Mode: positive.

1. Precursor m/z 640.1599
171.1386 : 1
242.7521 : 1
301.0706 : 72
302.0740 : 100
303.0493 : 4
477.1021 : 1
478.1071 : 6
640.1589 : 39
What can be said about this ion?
Tentative formulas, best first: C38H26NO9+ (score 0.14, explains 96%). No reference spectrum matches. It comes off at 337 s.

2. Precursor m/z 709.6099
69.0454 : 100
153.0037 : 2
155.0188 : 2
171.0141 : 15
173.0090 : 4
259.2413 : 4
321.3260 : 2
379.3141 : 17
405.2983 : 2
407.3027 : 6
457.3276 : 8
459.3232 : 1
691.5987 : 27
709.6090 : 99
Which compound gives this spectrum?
Mass differences fit H2O to 691.5987. Low-mass fragments fit 69.0454 C3H5N2+. Formula: undetermined. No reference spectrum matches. It comes off at 455 s.

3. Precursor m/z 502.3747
71.0862 : 33 C5H11+
85.1017 : 25 C6H13+
89.0603 : 98
121.0649 : 25 C8H9O+
133.0861 : 77
165.0911 : 35 C10H13O2+
177.1121 : 31
209.1173 : 20 C12H17O3+
247.2062 : 20 C17H27O+
291.2326 : 49
359.2072 : 54 C18H31O7+ (C9H21N lost)
443.2344 : 37
461.2434 : 100
485.3474 : 29 C27H49O7+ (NH3 lost)
What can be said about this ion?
The ion is C27H52NO7+. Likely class: Benzene and substituted derivatives. (p = 0.97). It comes off at 442 s.

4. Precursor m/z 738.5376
67.0550 : 2
69.0455 : 2
69.0708 : 2
81.0705 : 5 C6H9+
87.0445 : 2
89.0602 : 20 C4H9O2+
95.0860 : 6 C7H11+
109.1017 : 3
131.0706 : 2
133.0861 : 16 C6H13O3+
177.1123 : 5 C8H17O4+
307.2633 : 100 C20H35O2+
351.2888 : 2
630.3024 : 1
What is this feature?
[M+NH4]+ of C38H72O12; probably CCCCCC=CCC=CCCCCCCCC(=O)OCCOCCOCCOCCOCCOCCOCCOCCOCCOCCO or a near isomer. Likely class: Fatty Acyls. (p = 0.70). It comes off at 445 s.
Candidates for C38H72O12 [M+NH4]+, with the chance of each: CCCCCC=CCC=CCCCCCCCC(=O)OCCOCCOCCOCCOCCOCCOCCOCCOCCOCCO, p=0.70; not listed, p=0.30

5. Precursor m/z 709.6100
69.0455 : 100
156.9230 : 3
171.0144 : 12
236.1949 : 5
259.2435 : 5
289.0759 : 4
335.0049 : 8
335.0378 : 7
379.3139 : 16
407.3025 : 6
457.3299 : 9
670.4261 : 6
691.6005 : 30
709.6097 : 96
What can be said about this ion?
Mass differences fit H2O to 691.6005. Low-mass fragments fit 69.0455 C3H5N2+. Formula: undetermined. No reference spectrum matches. It comes off at 444 s.

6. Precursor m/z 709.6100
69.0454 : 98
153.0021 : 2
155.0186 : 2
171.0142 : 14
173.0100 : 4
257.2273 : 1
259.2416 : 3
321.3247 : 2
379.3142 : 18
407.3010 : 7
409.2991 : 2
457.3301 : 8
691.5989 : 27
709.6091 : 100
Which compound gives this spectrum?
Mass differences fit H2O to 691.5989. Low-mass fragments fit 69.0454 C3H5N2+. Formula: undetermined. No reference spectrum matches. It comes off at 454 s.

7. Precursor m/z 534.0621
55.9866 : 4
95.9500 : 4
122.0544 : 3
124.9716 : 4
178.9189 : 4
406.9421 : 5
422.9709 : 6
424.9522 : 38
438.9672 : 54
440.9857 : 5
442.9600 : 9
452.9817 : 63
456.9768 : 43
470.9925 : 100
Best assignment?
Reads as inorganic or metal-containing ion. (p = 0.80). It comes off at 446 s.

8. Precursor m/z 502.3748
57.0707 : 19 C4H9+
71.0863 : 30 C5H11+
89.0603 : 100
121.0651 : 28 C8H9O+
133.0861 : 98
165.0914 : 52 C10H13O2+
177.1123 : 26
209.1173 : 22 C12H17O3+
247.2061 : 21 C17H27O+
291.2325 : 55
359.2061 : 62 C18H31O7+ (C9H21N lost)
443.2358 : 21
461.2435 : 56
485.3483 : 36 C27H49O7+ (NH3 lost)
What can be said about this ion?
Tentatively CCCCCCCCCc1ccc(OCCOCCOCCOCCOCCOCCO)cc1 or a related isomer (C27H48O7, [M+NH4]+). Likely class: Benzene and substituted derivatives. (p = 0.51). It comes off at 440 s.
Candidates for C27H48O7 [M+NH4]+, with the chance of each: CCCCCCCCCc1ccc(OCCOCCOCCOCCOCCOCCO)cc1, p=0.32; CCCCCCC(C)(C)c1ccc(OCCOCCOCCOCCOCCOCCO)cc1, p=0.27; not listed, p=0.41

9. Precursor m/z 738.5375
81.0705 : 6 C6H9+
89.0603 : 22 C4H9O2+
95.0860 : 5 C7H11+
103.0663 : 2
109.1020 : 3
125.0492 : 2
133.0860 : 22 C6H13O3+
151.1464 : 2
177.1123 : 5 C8H17O4+
249.8799 : 2
307.2631 : 100 C20H35O2+
335.0588 : 5
335.0972 : 6 C13H19O10+
351.2934 : 3
Which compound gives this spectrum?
Tentatively CCCCCC=CCC=CCCCCCCCC(=O)OCCOCCOCCOCCOCCOCCOCCOCCOCCOCCO or a related isomer (C38H72O12, [M+NH4]+). (p = 0.70). It comes off at 439 s.
Candidates for C38H72O12 [M+NH4]+, with the chance of each: CCCCCC=CCC=CCCCCCCCC(=O)OCCOCCOCCOCCOCCOCCOCCOCCOCCOCCO, p=0.70; not listed, p=0.30

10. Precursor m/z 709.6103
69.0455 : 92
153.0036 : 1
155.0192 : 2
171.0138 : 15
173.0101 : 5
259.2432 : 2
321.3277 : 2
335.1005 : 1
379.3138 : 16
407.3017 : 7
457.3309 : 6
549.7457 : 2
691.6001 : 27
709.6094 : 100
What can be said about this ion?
Mass differences fit H2O to 691.6001. Low-mass fragments fit 69.0455 C3H5N2+. Formula: undetermined. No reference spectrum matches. It comes off at 451 s.

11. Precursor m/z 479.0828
303.0499 : 100 C15H11O7+ (C6H8O6 lost)
317.0665 : 12 C16H13O7+ (C5H6O6 lost)
334.9373 : 2
334.9748 : 2
479.0811 : 18 C21H19O13+ (precursor)
Annotation?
Tentatively Quercetin-3-O-glucuronide, O=C(O)C1OC(Oc2c(-c3ccc(O)c(O)c3)oc3cc(O)cc(O)c3c2=O)C(O)C(O)C1O or a related isomer (C21H18O13, [M+H]+). (p = 0.52). It comes off at 330 s.
Candidates for C21H18O13 [M+H]+, with the chance of each: Quercetin-3-O-glucuronide, O=C(O)C1OC(Oc2c(-c3ccc(O)c(O)c3)oc3cc(O)cc(O)c3c2=O)C(O)C(O)C1O, p=0.30; not listed, p=0.70

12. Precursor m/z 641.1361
171.0138 : 1
173.0094 : 3
303.0500 : 100 C15H11O7+
479.0821 : 5 C21H19O13+ (C6H10O5 lost)
577.9111 : 11
591.9282 : 1
641.1354 : 27 C27H29O18+ (precursor)
Identity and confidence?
C27H29O18+; most likely C27H28O18 as [M+H]+. No structure assigned. (p = 0.71). It comes off at 444 s.

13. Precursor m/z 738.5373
67.0551 : 3
69.0709 : 2
81.0706 : 6 C6H9+
89.0602 : 23 C4H9O2+
95.0860 : 5 C7H11+
109.1014 : 2
131.0704 : 2
133.0862 : 21 C6H13O3+
163.9922 : 2
177.1125 : 3
243.7422 : 2
307.2632 : 100 C20H35O2+
358.2471 : 2
738.5472 : 2
Which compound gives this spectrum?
Tentatively CCCCCC=CCC=CCCCCCCCC(=O)OCCOCCOCCOCCOCCOCCOCCOCCOCCOCCO or a related isomer (C38H72O12, [M+NH4]+). Likely class: Fatty Acyls. (p = 0.70). It comes off at 440 s.
Candidates for C38H72O12 [M+NH4]+, with the chance of each: CCCCCC=CCC=CCCCCCCCC(=O)OCCOCCOCCOCCOCCOCCOCCOCCOCCOCCO, p=0.70; not listed, p=0.30

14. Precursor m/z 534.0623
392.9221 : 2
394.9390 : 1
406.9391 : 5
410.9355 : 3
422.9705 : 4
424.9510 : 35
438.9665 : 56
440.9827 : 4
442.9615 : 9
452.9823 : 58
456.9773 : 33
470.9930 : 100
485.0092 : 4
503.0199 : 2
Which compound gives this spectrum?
Reads as inorganic or metal-containing ion. (p = 0.80). It comes off at 445 s.

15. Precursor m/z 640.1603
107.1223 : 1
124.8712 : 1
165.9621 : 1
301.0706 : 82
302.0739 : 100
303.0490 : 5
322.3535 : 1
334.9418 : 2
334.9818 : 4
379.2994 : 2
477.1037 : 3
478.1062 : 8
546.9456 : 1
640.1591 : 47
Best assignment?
Tentative formulas, best first: C38H26NO9+ (score 0.23, explains 80%). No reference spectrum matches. It comes off at 338 s.

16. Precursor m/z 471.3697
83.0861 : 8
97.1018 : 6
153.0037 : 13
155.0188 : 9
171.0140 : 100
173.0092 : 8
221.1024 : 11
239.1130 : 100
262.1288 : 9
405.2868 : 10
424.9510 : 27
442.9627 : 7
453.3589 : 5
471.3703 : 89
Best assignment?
Low-mass fragments fit 97.1018 C7H13+, 83.0861 C6H11+. Formula: undetermined. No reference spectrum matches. It comes off at 450 s.

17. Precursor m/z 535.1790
135.8968 : 4
274.2924 : 4
287.0550 : 36 C15H11O6+
329.0832 : 6 C12H18NaO9+
334.9407 : 10
334.9786 : 15
335.0321 : 4
351.1395 : 14
413.1411 : 54 C17H26NaO10+ (C7H6O2 lost)
473.1752 : 8
535.1791 : 100 C24H32NaO12+ (precursor)
What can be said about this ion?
Best ion formula, uncertain: C24H32NaO12+. This scan alone may not settle the call. (p = 0.83). It comes off at 340 s.

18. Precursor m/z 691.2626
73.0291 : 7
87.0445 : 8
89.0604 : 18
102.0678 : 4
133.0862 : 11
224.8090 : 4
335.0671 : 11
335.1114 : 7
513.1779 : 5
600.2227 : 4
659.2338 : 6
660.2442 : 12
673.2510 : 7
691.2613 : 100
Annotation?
Mass differences fit H2O to 673.2510. Tentative formulas, best first: C38H40N2NaO9+ (score 0.85, explains 74%). If right, neutral C38H40N2O9, [M+Na]+. Under C38H40N2NaO9+: fragment formulas: 673.2510 C38H38N2NaO8+, 659.2338 C37H36N2NaO8+, 513.1779 C31H26N2NaO4+, 87.0445 C4H7O2+, 73.0291 C3H5O2+. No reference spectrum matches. It comes off at 387 s.

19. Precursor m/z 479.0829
303.0500 : 100 C15H11O7+ (C6H8O6 lost)
317.0652 : 13 C16H13O7+ (C5H6O6 lost)
351.2198 : 1
479.0808 : 18 C21H19O13+ (precursor)
What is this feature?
Best ion formula, uncertain: C21H19O13+. (p = 0.54). It comes off at 328 s.
Candidates for C21H18O13 [M+H]+, with the chance of each: Quercetin-3-O-glucuronide, O=C(O)C1OC(Oc2c(-c3ccc(O)c(O)c3)oc3cc(O)cc(O)c3c2=O)C(O)C(O)C1O, p=0.35; not listed, p=0.65

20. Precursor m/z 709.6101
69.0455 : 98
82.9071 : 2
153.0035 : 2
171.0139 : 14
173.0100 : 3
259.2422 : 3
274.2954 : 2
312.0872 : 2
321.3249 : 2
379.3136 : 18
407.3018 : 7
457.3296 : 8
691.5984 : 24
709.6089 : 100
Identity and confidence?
Mass differences fit H2O to 691.5984. Low-mass fragments fit 69.0455 C3H5N2+. Formula: undetermined. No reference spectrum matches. It comes off at 449 s.

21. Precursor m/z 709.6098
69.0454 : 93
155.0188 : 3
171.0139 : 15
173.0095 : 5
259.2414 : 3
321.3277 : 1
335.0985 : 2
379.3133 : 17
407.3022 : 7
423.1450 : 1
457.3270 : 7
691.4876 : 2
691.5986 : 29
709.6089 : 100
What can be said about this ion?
Mass differences fit H2O to 691.5986. Low-mass fragments fit 69.0454 C3H5N2+. Formula: undetermined. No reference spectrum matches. It comes off at 453 s.

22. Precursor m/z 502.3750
71.0862 : 43 C5H11+
85.1020 : 24 C6H13+
89.0603 : 100
121.0652 : 29 C8H9O+
133.0860 : 96
165.0910 : 51 C10H13O2+
177.1124 : 28
209.1175 : 29 C12H17O3+
247.2056 : 18 C17H27O+
291.2318 : 56
359.2065 : 58 C18H31O7+ (C9H21N lost)
443.2315 : 26
461.2422 : 82
485.3493 : 37 C27H49O7+ (NH3 lost)
What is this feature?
Tentatively CCCCCCCCCc1ccc(OCCOCCOCCOCCOCCOCCO)cc1 or a related isomer (C27H48O7, [M+NH4]+). (p = 0.51). It comes off at 441 s.
Candidates for C27H48O7 [M+NH4]+, with the chance of each: CCCCCCCCCc1ccc(OCCOCCOCCOCCOCCOCCO)cc1, p=0.32; CCCCCCC(C)(C)c1ccc(OCCOCCOCCOCCOCCOCCO)cc1, p=0.27; not listed, p=0.41

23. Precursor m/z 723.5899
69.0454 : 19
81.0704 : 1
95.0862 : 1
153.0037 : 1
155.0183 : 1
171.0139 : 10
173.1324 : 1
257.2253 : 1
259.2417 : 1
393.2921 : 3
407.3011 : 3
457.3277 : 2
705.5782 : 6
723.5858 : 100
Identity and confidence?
Mass differences fit H2O to 705.5782. Low-mass fragments fit 81.0704 C6H9+, 69.0454 C3H5N2+. Formula: undetermined. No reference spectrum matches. It comes off at 454 s.

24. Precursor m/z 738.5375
67.0549 : 2
69.0707 : 3
81.0706 : 4 C6H9+
87.0449 : 2
89.0603 : 25 C4H9O2+
95.0859 : 6 C7H11+
109.1015 : 3
123.1171 : 2
133.0860 : 19 C6H13O3+
151.1485 : 1
177.1127 : 5 C8H17O4+
289.2526 : 3
307.2632 : 100 C20H35O2+
351.2905 : 3
Annotation?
[M+NH4]+ of C38H72O12; probably CCCCCC=CCC=CCCCCCCCC(=O)OCCOCCOCCOCCOCCOCCOCCOCCOCCOCCO or a near isomer. (p = 0.70). It comes off at 443 s.
Candidates for C38H72O12 [M+NH4]+, with the chance of each: CCCCCC=CCC=CCCCCCCCC(=O)OCCOCCOCCOCCOCCOCCOCCOCCOCCOCCO, p=0.70; not listed, p=0.30

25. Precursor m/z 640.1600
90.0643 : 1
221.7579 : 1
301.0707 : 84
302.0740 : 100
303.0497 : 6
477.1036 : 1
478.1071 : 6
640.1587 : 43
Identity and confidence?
Tentative formulas, best first: C38H26NO9+ (score 0.16, explains 93%). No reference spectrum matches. It comes off at 335 s.

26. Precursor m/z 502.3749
57.0707 : 12 C4H9+
71.0863 : 24 C5H11+
85.1019 : 18 C6H13+
89.0603 : 63
121.0652 : 16 C8H9O+
133.0861 : 53
165.0912 : 33 C10H13O2+
177.1121 : 14
247.2056 : 16 C17H27O+
291.2315 : 40
359.2059 : 42 C18H31O7+ (C9H21N lost)
443.2342 : 28
461.2440 : 100
485.3470 : 20 C27H49O7+ (NH3 lost)
What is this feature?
The ion is C27H52NO7+. (p = 0.97). It comes off at 443 s.

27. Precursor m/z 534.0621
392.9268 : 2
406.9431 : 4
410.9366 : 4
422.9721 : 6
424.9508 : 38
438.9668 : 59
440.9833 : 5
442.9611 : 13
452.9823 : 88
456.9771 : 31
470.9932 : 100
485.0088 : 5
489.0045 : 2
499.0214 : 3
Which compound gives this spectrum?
Reads as inorganic or metal-containing ion. (p = 0.80). It comes off at 449 s.

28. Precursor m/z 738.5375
67.0549 : 2
81.0705 : 5 C6H9+
87.0446 : 2
89.0603 : 19 C4H9O2+
95.0862 : 7 C7H11+
97.1011 : 2
109.1015 : 3
123.1169 : 2
133.0861 : 18 C6H13O3+
151.1478 : 2
177.1124 : 5 C8H17O4+
239.1495 : 2
307.2633 : 100 C20H35O2+
351.2892 : 2
Identity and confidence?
Tentatively CCCCCC=CCC=CCCCCCCCC(=O)OCCOCCOCCOCCOCCOCCOCCOCCOCCOCCO or a related isomer (C38H72O12, [M+NH4]+). (p = 0.64). It comes off at 441 s.
Candidates for C38H72O12 [M+NH4]+, with the chance of each: CCCCCC=CCC=CCCCCCCCC(=O)OCCOCCOCCOCCOCCOCCOCCOCCOCCOCCO, p=0.64; not listed, p=0.36

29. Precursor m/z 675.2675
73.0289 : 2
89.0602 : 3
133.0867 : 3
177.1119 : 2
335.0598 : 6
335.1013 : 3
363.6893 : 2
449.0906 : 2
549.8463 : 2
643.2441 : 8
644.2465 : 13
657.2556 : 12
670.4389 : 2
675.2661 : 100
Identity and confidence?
Mass differences fit H2O to 657.2556, CH4O to 643.2441. Low-mass fragments fit 133.0867 C6H13O3+, 89.0602 C4H9O2+, 73.0289 C3H5O2+. Possible markers: 133.0867 (polyethylene glycol unit), 89.0602 (polyethylene glycol unit). Formula: undetermined. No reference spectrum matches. It comes off at 397 s.

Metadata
Species: Althaea officinalis
Mass spectrometer: Orbitrap Fusion
Study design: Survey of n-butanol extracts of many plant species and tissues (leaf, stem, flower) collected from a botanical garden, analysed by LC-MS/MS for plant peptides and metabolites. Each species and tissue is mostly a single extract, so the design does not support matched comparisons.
Setting: botanical garden, adult live plants
Material: leaf
Title: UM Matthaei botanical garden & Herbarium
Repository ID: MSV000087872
